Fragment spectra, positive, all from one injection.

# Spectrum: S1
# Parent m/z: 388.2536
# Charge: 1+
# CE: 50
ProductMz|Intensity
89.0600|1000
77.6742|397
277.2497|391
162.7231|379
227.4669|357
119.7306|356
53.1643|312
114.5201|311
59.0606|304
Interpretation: Likely Octaethylene glycol, OCCOCCOCCOCCOCCOCCOCCOCCO (C16H34O9, [M+NH4]+). Much of the strong signal is not assigned to this ion. Elutes at 1.4 min.

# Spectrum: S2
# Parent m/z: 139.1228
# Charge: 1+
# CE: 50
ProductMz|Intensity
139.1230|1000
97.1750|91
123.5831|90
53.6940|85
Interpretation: Tentative composition C8H15N2+. This scan alone may not settle the call. Elutes at 1.4 min.

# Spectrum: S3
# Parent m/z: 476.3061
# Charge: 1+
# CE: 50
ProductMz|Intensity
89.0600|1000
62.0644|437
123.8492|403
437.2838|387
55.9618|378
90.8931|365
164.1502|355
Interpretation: Tentatively decaethylene glycol, OCCOCCOCCOCCOCCOCCOCCOCCOCCOCCO (C20H42O11, [M+NH4]+). Much of the strong signal is not assigned to this ion. Elutes at 1.4 min.

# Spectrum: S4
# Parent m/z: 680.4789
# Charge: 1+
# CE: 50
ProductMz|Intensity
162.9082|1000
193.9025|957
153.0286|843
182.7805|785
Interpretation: Tentative composition C42H67NO4P+. Another ion of the same compound would help confirm this. Much of the strong signal is not assigned to this ion. Elutes at 1.4 min.

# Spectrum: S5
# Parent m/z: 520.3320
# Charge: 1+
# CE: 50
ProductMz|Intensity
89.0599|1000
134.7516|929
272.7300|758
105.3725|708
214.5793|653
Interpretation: Tentative composition C22H50NO12+. This scan alone may not settle the call. Much of the strong signal is not assigned to this ion. Elutes at 1.4 min.

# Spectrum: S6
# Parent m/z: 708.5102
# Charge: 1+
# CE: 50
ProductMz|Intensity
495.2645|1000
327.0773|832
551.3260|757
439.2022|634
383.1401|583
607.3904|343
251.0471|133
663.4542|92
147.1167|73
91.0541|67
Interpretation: Fragments with one fitting formula: 147.1167 C11H15+, 91.0541 C7H7+. Elutes at 1.4 min.

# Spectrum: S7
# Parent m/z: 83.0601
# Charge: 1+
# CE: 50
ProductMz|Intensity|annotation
42.0337|1000|C2H4N+
83.0603|154|C4H7N2+ (precursor)
49.0138|27|
40.4033|27|
56.4154|26|
61.2964|24|
Interpretation: Composition C4H7N2+; not identified further. This scan alone may not settle the call. Elutes at 1.4 min.

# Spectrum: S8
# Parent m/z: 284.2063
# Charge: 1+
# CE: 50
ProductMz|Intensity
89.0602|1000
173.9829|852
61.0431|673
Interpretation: Tentative composition C12H30NO6+. This scan alone may not settle the call. Elutes at 1.4 min.

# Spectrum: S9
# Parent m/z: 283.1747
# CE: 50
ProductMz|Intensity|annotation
89.0596|1000|C4H9O2+
133.0860|274|C6H13O3+
88.9105|205|
76.0954|186|
202.2450|178|
95.1178|175|
Interpretation: Tentatively Hexaethylene glycol, OCCOCCOCCOCCOCCOCCO (C12H26O7, [M+H]+). Class: Organooxygen compounds. Elutes at 1.4 min.
Ranked candidates for C12H26O7 [M+H]+: Hexaethylene glycol, OCCOCCOCCOCCOCCOCCO 0.65; other 0.35

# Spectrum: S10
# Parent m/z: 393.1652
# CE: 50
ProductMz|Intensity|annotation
361.1401|1000|C18H21N2O6+
322.2532|311|
287.1020|211|C15H15N2O4+
301.1200|191|
380.8994|172|
328.7110|162|
Interpretation: Tentative composition C19H25N2O7+. This scan alone may not settle the call. Elutes at 1.4 min.

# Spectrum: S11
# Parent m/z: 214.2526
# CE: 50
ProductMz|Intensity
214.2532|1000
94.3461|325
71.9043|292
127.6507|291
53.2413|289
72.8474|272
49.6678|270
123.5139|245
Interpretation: Composition C14H32N+; not identified further. This scan alone may not settle the call. Much of the strong signal is not assigned to this ion. Elutes at 1.4 min.

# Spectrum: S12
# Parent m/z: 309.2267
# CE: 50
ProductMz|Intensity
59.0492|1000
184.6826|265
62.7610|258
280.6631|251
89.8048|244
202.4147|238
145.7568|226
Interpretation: Tentative composition C15H33O6+. This scan alone may not settle the call. Much of the strong signal is not assigned to this ion. Elutes at 1.4 min.

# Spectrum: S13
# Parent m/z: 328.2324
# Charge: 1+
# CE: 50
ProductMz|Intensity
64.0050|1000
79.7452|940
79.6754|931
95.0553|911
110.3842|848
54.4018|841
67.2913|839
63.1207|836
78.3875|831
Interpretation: Composition C14H34NO7+; not identified further. This scan alone may not settle the call. Much of the strong signal is not assigned to this ion. Elutes at 1.4 min.

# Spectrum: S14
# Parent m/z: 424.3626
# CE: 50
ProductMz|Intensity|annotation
85.0283|1000|C4H5O2+
60.0808|154|
69.0699|103|C5H9+
55.0540|61|C4H7+
67.0544|46|C5H7+
89.0596|37|
57.0335|36|
95.0857|33|
81.0700|32|
277.1812|30|
334.3723|30|
54.0547|29|
105.0704|28|
164.0776|27|
Interpretation: Likely Laureth-5, CCCCCCCCCCCCOCCOCCOCCOCCOCCO or a close isomer (C22H46O6, [M+NH4]+). This scan alone may not settle the call. The spectrum may be mixed. Elutes at 1.4 min.
Ranked candidates for C22H46O6 [M+NH4]+: Laureth-5, CCCCCCCCCCCCOCCOCCOCCOCCOCCO 0.38; other 0.62

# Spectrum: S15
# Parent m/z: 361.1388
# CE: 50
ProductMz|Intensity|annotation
361.1394|1000|C18H21N2O6+ (precursor)
301.1183|432|C16H17N2O4+
285.0868|359|C15H13N2O4+
229.0964|271|C13H13N2O2+
227.0810|243|C13H11N2O2+
287.1022|222|C15H15N2O4+
286.0952|212|C15H14N2O4+•
214.0740|162|C12H10N2O2+•
273.0880|140|
273.1237|117|C15H17N2O3+
241.0970|109|C14H13N2O2+
257.0924|80|C14H13N2O3+
134.0606|79|C8H8NO+
343.1259|77|
Interpretation: Likely formula C18H20N2O6 ([M+H]+, ion C18H21N2O6+). Elutes at 1.4 min.

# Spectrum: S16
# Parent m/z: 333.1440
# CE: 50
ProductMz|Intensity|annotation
91.0541|1000|C7H7+
58.0651|477|C3H8N+
92.0575|428|
241.2714|261|
240.2691|89|
59.0684|62|
75.0193|26|
326.8807|25|
93.8872|24|
Interpretation: Tentative composition C17H21N2O5+. Another ion of the same compound would help confirm this. The spectrum may be mixed. Elutes at 1.4 min.

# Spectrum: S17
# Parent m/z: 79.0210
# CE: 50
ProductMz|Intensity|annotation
79.0211|1000|C2H7OS+ (precursor)
63.9977|189|
61.0106|98|C2H5S+
42.0338|37|
62.0184|23|
62.9899|7|
46.9949|5|
Interpretation: Likely Dimethyl sulfoxide, C[S+](C)[O-] (C2H6OS, [M+H]+). Elutes at 1.4 min.
Ranked candidates for C2H6OS [M+H]+: Dimethyl sulfoxide, C[S+](C)[O-] 0.77; other 0.23

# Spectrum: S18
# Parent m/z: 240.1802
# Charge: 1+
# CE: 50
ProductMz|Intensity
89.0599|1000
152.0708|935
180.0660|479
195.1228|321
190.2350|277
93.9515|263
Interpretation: Composition C10H26NO5+; not identified further. This scan alone may not settle the call. Much of the strong signal is not assigned to this ion. Elutes at 1.4 min.

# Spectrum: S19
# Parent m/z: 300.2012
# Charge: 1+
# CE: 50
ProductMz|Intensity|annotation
89.0595|1000|C4H9O2+
133.0861|240|C6H13O3+
290.4053|163|
210.1879|153|
83.6637|125|
62.3609|121|
59.3321|121|
Interpretation: Composition C12H30NO7+; not identified further. Elutes at 1.4 min.
Ranked candidates for C12H26O7 [M+NH4]+: Hexaethylene glycol, OCCOCCOCCOCCOCCOCCO 0.30; other 0.70

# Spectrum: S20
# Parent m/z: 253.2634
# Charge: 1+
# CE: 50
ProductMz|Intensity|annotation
253.2635|1000|C16H33N2+ (precursor)
85.0761|186|C4H9N2+
86.0653|99|
57.0695|83|C4H9+
250.9204|81|
Interpretation: Tentative composition C16H33N2+. Elutes at 1.4 min.
Ranked candidates for C16H32N2 [M+H]+: 2-(3-butylnonyl)-4,5-dihydro-1H-imidazole, CCCCCCC(CCCC)CCC1=NCCN1 0.09; 1-dodecyl-3-methyl-2H-imidazole, CCCCCCCCCCCCN1C=CN(C)C1 0.04; other 0.87

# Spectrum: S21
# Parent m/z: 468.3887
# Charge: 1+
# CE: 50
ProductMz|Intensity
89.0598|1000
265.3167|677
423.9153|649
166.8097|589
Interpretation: Composition C24H54NO7+; not identified further. This scan alone may not settle the call. Elutes at 1.4 min.

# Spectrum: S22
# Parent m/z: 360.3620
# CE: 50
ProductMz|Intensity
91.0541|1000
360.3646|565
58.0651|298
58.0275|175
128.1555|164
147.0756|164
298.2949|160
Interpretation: Formula candidates: C25H46N+ (score 0.77, explains 61%). Under C25H46N+: assigned ions: 91.0541 C7H7+, 58.0651 C3H8N+. Elutes at 1.4 min.

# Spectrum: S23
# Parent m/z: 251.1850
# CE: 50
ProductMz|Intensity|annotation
59.0493|1000|C3H7O+
88.8716|332|
249.1119|267|
58.9719|260|
Interpretation: Tentative composition C12H27O5+. Elutes at 1.4 min.
Ranked candidates for C12H26O5 [M+H]+: Tetrapropylene glycol, CC(O)COC(C)COC(C)COC(C)CO 0.37; other 0.63

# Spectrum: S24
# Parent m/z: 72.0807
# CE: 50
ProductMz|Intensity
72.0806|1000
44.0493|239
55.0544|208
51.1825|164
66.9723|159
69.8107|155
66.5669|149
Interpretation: Likely formula C4H9N ([M+H]+, ion C4H10N+). Elutes at 1.4 min.

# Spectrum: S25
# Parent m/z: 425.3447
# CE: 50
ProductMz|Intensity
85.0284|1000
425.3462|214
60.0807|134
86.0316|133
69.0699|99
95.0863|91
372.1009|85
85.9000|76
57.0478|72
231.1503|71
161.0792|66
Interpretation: Tentative composition C25H46NO4+. What was isolated is the M+1 isotope of that ion. Elutes at 1.4 min.

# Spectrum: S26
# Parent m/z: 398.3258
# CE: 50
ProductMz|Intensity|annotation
85.0283|1000|C4H5O2+
398.3273|177|C23H44NO4+ (precursor)
60.0808|105|C3H10N+
51.1895|43|
59.2396|38|
Interpretation: Composition C23H44NO4+; not identified further. Class: Fatty Acyls. Elutes at 1.4 min.

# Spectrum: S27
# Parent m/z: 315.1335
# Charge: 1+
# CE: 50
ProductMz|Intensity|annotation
227.1182|1000|C14H15N2O+
255.1135|929|C15H15N2O2+
240.0898|678|C14H12N2O2+•
269.1307|417|
212.0953|329|
253.1320|273|
270.1125|250|C16H16NO3+
148.8882|247|
282.2228|241|
Interpretation: Likely DMCM, CCc1c(C(=O)OC)ncc2[nH]c3cc(OC)c(OC)cc3c12 (C17H18N2O4, [M+H]+). Elutes at 1.4 min.
Ranked candidates for C17H18N2O4 [M+H]+: DMCM, CCc1c(C(=O)OC)ncc2[nH]c3cc(OC)c(OC)cc3c12 0.73; C=CC1=C(C)C(=Cc2[nH]c(C=O)c(CCC(=O)O)c2C)NC1=O 0.07; C=CC1=C(C)C(=O)NC1=Cc1[nH]c(C=O)c(CCC(=O)O)c1C 0.04; other 0.16

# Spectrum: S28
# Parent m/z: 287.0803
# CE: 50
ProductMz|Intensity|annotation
177.0671|1000|C7H14O3P+
97.0050|428|CH6O3P+
180.0811|427|
81.0698|302|C6H9+
111.0208|224|C2H8O3P+
135.0203|160|C4H8O3P+
79.0542|157|C6H7+
99.0801|153|C6H11O+
89.8806|138|
212.1105|123|
150.9377|121|
225.0234|120|
Interpretation: [M+H]+ of C9H20O6P2; a weak lead is CCC1(COP(C)(=O)OC)COP(C)(=O)OC1 or something close to it. Class: Organooxygen compounds. Elutes at 1.4 min.
Ranked candidates for C9H20O6P2 [M+H]+: CCC1(COP(C)(=O)OC)COP(C)(=O)OC1 0.44; other 0.56

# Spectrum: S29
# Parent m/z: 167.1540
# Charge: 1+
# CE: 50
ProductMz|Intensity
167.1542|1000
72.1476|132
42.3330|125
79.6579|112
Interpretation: Tentative composition C10H19N2+. This scan alone may not settle the call. Elutes at 1.5 min.

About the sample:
Organism: Homo sapiens (uninfected)
Instrument: Thermo Orbitrap Exploris 240
This injection: health: uninfected; material: red blood cells; dose: 41 µM; time: 8 h; chromatography: HILIC; Atlantis Premier BEH Z-HILIC (100 x 2.1mm, 1.7um)
Project: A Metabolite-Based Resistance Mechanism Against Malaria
